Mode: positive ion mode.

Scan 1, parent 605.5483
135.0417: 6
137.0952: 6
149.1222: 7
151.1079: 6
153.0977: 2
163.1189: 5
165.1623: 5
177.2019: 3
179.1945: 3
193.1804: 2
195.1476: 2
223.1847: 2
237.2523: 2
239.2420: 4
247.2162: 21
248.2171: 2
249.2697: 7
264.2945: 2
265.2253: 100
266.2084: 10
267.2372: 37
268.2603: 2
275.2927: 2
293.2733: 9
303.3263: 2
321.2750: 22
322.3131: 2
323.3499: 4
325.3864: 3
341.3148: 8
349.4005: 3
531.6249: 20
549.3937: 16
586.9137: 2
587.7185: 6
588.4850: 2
Ion formula C39H73O4+; adduct and structure open. This scan alone may not settle the call. Much of the strong signal is not assigned to this ion. Observed at 2997 s.

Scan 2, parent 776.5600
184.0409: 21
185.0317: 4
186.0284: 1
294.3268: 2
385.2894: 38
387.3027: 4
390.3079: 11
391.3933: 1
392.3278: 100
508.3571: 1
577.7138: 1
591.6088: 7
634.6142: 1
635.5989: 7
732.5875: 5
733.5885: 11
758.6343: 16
Tentative composition C45H79NO7P+. This scan alone may not settle the call. (p = 0.67). Observed at 3002 s.
Fragment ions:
392.3278 C21H47NO3P+
385.2894 C29H37+

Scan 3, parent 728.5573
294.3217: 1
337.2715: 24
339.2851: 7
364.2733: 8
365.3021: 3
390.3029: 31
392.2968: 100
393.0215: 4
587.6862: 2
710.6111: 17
Tentative composition C41H79NO7P+. This scan alone may not settle the call. Observed at 3005 s.

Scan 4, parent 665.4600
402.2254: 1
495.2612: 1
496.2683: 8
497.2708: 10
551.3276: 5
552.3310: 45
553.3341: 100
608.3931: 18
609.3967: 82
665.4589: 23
Tentative composition C42H64O4P+. What was isolated is the M+2 isotope of that ion. Observed at 3009 s.

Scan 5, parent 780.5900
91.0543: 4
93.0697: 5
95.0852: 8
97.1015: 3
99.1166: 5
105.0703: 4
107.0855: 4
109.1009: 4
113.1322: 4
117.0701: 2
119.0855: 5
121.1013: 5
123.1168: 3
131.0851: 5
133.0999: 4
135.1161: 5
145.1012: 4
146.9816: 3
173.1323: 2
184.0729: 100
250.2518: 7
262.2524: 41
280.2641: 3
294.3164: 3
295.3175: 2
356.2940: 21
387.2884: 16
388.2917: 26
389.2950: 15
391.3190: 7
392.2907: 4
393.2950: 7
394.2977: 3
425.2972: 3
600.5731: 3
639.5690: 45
Tentative composition C45H83NO7P+. Class: Glycerophospholipids. (p = 0.86). Observed at 3012 s.
Fragment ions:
639.5690 C43H75O3+ loss of C2H8NO4P
391.3190 C25H43O3+
387.2884 C25H39O3+
356.2940 C24H38NO+
262.2524 C18H32N+
250.2518 C17H32N+
184.0729 C5H15NO4P+
135.1161 C10H15+
131.0851 C10H11+
121.1013 C9H13+
119.0855 C9H11+
109.1009 C8H13+
107.0855 C8H11+
105.0703 C8H9+
99.1166 C7H15+
95.0852 C7H11+
93.0697 C7H9+
91.0543 C7H7+

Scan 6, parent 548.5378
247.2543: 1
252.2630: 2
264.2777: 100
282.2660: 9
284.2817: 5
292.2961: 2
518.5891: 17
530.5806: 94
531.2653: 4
Ion formula C36H70NO2+; adduct and structure open. This scan alone may not settle the call. Much of the strong signal is not assigned to this ion. Observed at 3021 s.

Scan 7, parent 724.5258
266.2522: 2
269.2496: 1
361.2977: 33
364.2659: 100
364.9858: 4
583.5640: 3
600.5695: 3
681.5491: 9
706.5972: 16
Tentative composition C41H75NO7P+. This scan alone may not settle the call. Observed at 3022 s.

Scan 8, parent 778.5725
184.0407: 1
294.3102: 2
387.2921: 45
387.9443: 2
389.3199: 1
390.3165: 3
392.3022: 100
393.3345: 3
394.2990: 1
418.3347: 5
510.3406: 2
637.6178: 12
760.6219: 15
Ion formula C45H81NO7P+; adduct and structure open. Observed at 3024 s.

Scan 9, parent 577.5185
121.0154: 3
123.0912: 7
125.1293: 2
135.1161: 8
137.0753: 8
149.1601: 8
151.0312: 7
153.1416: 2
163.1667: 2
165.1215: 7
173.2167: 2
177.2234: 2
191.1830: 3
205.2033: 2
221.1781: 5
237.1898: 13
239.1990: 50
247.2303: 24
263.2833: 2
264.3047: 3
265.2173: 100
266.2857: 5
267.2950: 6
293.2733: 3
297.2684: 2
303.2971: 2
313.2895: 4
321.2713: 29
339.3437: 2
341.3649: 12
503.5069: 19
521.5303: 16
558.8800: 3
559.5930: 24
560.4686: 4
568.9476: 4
Tentative composition C37H69O4+. Observed at 3034 s.

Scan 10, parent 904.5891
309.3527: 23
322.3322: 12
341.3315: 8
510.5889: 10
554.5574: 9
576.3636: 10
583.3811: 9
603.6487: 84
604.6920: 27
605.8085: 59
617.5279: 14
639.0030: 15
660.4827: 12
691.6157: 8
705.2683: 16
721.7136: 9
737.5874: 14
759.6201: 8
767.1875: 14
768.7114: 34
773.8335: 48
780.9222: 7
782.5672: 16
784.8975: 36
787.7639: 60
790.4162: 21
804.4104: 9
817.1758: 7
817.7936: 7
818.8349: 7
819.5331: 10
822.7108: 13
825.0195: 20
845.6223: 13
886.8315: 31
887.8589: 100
Tentative composition C47H87NO13P+. Much of the strong signal is not assigned to this ion. Observed at 3040 s.

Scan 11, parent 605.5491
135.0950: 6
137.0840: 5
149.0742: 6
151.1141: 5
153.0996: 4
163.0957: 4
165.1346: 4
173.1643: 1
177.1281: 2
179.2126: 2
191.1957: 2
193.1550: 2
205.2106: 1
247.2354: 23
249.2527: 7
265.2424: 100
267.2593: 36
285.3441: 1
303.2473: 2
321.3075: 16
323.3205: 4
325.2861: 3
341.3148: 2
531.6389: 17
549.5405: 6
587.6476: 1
Tentative composition C39H73O4+. Much of the strong signal is not assigned to this ion. Observed at 3055 s.

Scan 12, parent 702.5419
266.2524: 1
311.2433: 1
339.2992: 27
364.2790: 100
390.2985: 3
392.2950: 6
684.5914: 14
Ion formula C39H77NO7P+; adduct and structure open. This scan alone may not settle the call. Observed at 3057 s.

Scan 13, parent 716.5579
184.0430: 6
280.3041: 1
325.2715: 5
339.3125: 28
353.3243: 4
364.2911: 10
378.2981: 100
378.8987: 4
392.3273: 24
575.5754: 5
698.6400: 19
Tentative composition C40H79NO7P+. This scan alone may not settle the call. Observed at 3060 s.

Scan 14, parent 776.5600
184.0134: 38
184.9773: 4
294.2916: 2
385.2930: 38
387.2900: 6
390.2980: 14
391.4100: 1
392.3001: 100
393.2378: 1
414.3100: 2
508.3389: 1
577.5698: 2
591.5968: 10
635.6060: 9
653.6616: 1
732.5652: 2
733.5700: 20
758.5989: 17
Tentative composition C45H79NO7P+. This scan alone may not settle the call. Observed at 3062 s.

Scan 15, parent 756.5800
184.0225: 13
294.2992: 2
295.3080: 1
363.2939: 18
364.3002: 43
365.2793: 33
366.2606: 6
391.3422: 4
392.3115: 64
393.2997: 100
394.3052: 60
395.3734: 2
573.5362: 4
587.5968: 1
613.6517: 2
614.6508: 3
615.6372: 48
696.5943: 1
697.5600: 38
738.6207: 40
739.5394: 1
Tentative composition C43H81NO7P+. What was isolated is the M+2 isotope of that ion. Observed at 3075 s.

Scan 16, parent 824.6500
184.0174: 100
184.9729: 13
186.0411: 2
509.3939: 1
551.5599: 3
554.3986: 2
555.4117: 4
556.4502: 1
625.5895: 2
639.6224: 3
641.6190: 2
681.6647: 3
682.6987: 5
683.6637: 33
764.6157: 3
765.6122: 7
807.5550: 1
Tentative composition C48H91NO7P+. This scan alone may not settle the call. Observed at 3078 s.

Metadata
Organism: Homo sapiens
MS platform: LTQ Orbitrap Velos
Preparation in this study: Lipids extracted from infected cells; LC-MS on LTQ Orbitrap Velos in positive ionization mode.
Material: cells
Strain: 2B4
Time: 72 h post-infection
Dose: MOI 5
Treatment: icSARS-CoV infection
Method: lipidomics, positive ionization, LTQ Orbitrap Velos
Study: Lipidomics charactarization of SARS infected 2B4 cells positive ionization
